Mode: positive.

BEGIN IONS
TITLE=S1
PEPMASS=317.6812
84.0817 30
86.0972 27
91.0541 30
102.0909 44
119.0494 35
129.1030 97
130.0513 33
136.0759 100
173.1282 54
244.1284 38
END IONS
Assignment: Small ions: 86.0972 C5H12N+, 84.0817 C5H10N+. Possible markers: 86.0972 (leucine or isoleucine immonium), 84.0817 (lysine or pipecolate immonium). No confident formula. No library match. It comes off at 2.4 min.

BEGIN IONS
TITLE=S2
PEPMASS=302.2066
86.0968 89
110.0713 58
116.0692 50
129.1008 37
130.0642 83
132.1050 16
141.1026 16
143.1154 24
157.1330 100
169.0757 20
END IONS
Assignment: Tentatively CC(=O)NC(CC(C)C)C(=O)NC(CCCCN)C(=O)O or a related isomer (C14H27N3O4, [M+H]+). Likely class: Carboxylic acids and derivatives. A better scan would help confirm this. It comes off at 2.1 min.
Fragment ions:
- 86.0968: C5H12N+
- 110.0713: C5H8N3+ (loss of C9H20O4)
- 116.0692: C5H10NO2+ (loss of C9H18N2O2)
- 129.1008: C6H13N2O+ (loss of C8H15NO3)
- 130.0642: C9H8N+ (loss of C5H20N2O4)
- 141.1026: C7H13N2O+ (loss of C7H15NO3)
- 157.1330: C8H17N2O+ (loss of C6H11NO3)

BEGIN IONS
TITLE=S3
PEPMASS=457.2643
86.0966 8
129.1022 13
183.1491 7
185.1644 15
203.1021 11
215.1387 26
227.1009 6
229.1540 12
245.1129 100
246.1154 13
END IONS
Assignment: Ion formula probably C21H37N4O7+. It comes off at 2.2 min.
Fragment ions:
- 86.0966: C5H12N+
- 129.1022: C6H13N2O+
- 183.1491: C10H19N2O+
- 185.1644: C10H21N2O+
- 203.1021: C8H15N2O4+
- 215.1387: C10H19N2O3+
- 229.1540: C11H21N2O3+
- 245.1129: C10H17N2O5+

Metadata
Source given for the study: environmental samples
MS platform: maXis
Preparation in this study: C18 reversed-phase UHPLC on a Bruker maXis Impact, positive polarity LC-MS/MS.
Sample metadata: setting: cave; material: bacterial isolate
Data set: Cave Bacteria Metabolic Profiling
